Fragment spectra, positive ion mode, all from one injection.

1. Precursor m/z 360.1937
strong (>30%): 213.1237 [C10H17N2O3+] 188.0719 120.0814 [C8H10N+]
medium (5-30%): 217.1340 [C13H17N2O+] 201.1232 [C9H17N2O3+] 146.0608 [C9H8NO+] 129.1036 116.0705 [C5H10NO2+] 72.0804 [C4H10N+] 70.0655 [C4H8N+]
Likely Phe-Pro-Pro, NC(Cc1ccccc1)C(=O)N1CCCC1C(=O)N1CCCC1C(=O)O or a close isomer (C19H25N3O4, [M+H]+). It comes off at 206 s.
Candidates for C19H25N3O4 [M+H]+, with the chance of each: Phe-Pro-Pro, NC(Cc1ccccc1)C(=O)N1CCCC1C(=O)N1CCCC1C(=O)O 0.74; other 0.26

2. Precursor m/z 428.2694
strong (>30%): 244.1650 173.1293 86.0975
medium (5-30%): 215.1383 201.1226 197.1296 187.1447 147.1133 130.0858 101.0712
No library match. No confident formula. Low-mass fragments fit 101.0712 C4H9N2O+. It comes off at 206 s.

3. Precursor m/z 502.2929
strong (>30%): 502.2946 [precursor] 236.1287 [C13H18NO3+]
medium (5-30%): 485.2671 [C27H37N2O6+ (NH3 lost)] 324.2265 307.1998 306.2204 [C22H28N+] 237.1318 235.1431 [C13H19N2O2+] 179.0701 [C10H11O3+] 137.0601
Best ion formula, uncertain: C27H40N3O6+. It comes off at 225 s.
Candidates for C27H39N3O6 [M+H]+, with the chance of each: COc1cc(CCC(=O)NCCCN(CCCCN)C(=O)CCc2ccc(O)c(OC)c2)ccc1O (in silico) 0.09; COc1cc(CCC(=O)NCCCCNCCCNC(=O)CCc2ccc(O)c(OC)c2)ccc1O (in silico) 0.04; other 0.87

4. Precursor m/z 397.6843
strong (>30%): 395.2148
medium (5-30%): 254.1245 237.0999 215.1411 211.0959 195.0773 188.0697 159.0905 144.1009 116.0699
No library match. No confident formula. Low-mass fragments fit 116.0699 C5H10NO2+. It comes off at 199 s.

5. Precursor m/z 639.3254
strong (>30%): 343.1992 331.1866 [C15H27N2O6+] 325.1874 323.1621 [C16H23N2O5+] 313.1777 [C15H25N2O5+] 295.1667 [C15H23N2O4+] 293.1508 [C15H21N2O4+] 279.1358 [C17H17N3O+•] 263.1393 [C14H19N2O3+] 187.1093
Best ion formula, uncertain: C30H47N4O11+. It comes off at 228 s.
Candidates for C30H46N4O11 [M+H]+, with the chance of each: CC(C)CC(NC(=O)C(NCC(=O)C(O)C(O)C(O)CO)C(C)O)C(=O)NC(Cc1ccccc1)C(=O)N1CCCC1C(=O)O (in silico) 0.14; other 0.86

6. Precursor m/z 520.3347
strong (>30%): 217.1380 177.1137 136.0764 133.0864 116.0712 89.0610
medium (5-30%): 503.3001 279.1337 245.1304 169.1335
The ion is C22H50NO12+. It comes off at 223 s.

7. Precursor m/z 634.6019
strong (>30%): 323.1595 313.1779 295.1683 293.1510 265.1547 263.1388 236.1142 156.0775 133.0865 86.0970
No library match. No confident formula. Low-mass fragments fit 133.0865 C6H13O3+, 86.0970 C5H12N+. It comes off at 231 s.

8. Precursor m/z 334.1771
strong (>30%): 221.0928 [C11H13N2O3+] 175.0871 [C10H11N2O+] 158.0605 [C10H8NO+] 157.0762 [C10H9N2+] 130.0656 [C9H8N+]
medium (5-30%): 204.0637 203.0838 159.0919 [C10H11N2+] 132.0443 [C8H6NO+] 86.0980
C17H24N3O4+; most likely C17H23N3O4 as [M+H]+. No structure assigned. Class: Carboxylic acids and derivatives. It comes off at 211 s.
Candidates for C17H23N3O4 [M+H]+, with the chance of each: CC(C)CC(NC(=O)C(N)CC1C(=O)Nc2ccccc21)C(=O)O 0.11; CC(C)CC(N)C(=O)NC(CC1C(=O)Nc2ccccc21)C(=O)O (in silico) 0.04; other 0.85

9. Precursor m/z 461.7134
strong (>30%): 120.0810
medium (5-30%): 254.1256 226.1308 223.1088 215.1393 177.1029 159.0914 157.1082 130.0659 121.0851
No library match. No confident formula. Low-mass fragments fit 159.0914 C10H11N2+, 157.1082 C6H13N4O+, 130.0659 C9H8N+, 120.0810 C8H10N+. It comes off at 218 s.

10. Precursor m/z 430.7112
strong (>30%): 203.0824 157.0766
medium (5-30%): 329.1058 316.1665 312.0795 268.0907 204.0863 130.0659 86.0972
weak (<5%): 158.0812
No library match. No confident formula. Low-mass fragments fit 157.0766 C10H9N2+, 130.0659 C9H8N+, 86.0972 C5H12N+. It comes off at 219 s.

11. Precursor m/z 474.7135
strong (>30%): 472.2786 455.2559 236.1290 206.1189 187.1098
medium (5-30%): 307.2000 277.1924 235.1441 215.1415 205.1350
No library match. No confident formula. It comes off at 218 s.

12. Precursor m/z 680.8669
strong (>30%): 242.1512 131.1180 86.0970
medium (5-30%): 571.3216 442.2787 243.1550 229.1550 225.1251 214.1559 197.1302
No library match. No confident formula. Low-mass fragments fit 131.1180 C6H15N2O+, 86.0970 C5H12N+. It comes off at 224 s.

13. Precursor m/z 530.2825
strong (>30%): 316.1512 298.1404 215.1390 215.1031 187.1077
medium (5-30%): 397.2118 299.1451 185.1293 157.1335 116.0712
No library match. No confident formula. Low-mass fragments fit 116.0712 C5H10NO2+. It comes off at 202 s.

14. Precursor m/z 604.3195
strong (>30%): 296.1964 [C15H26N3O3+] 271.1426 215.1397 [C10H19N2O3+] 213.1236 [C10H17N2O3+] 197.1302 187.1443 [C9H19N2O2+]
medium (5-30%): 259.0920 [C10H15N2O6+] 243.1338 [C11H19N2O4+] 231.1014 [C14H15O3+] 132.1021 [C6H14NO2+]
Best ion formula, uncertain: C26H46N5O11+. It comes off at 215 s.
Candidates for C26H45N5O11 [M+H]+, with the chance of each: CCC(C)C(N)C(=O)NC(C(=O)NC(CCC(=O)O)C(=O)NC(CCC(=O)O)C(=O)NC(C(=O)O)C(C)CC)C(C)O 0.12; CCC(C)C(NC(=O)C(NC(=O)C(N)CCC(=O)O)C(C)O)C(=O)NC(C(=O)NC(CCC(=O)O)C(=O)O)C(C)CC 0.08; CCC(C)C(NC(=O)C(CCC(=O)O)NC(=O)C(CCC(=O)O)NC(=O)C(CC(C)C)NC(=O)C(N)C(C)O)C(=O)O (in silico) 0.06; other 0.74

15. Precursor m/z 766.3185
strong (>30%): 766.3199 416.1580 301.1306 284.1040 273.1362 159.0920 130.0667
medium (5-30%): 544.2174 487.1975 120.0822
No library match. No confident formula. Low-mass fragments fit 159.0920 C10H11N2+. It comes off at 232 s.

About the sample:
Sample origin: Homo sapiens
Mass spectrometer: maXis
Extract: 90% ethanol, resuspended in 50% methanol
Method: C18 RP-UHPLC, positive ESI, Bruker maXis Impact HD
Material: feces (swab extract)
Study: feeding study
Tags: human, fecal, swab wash test
MassIVE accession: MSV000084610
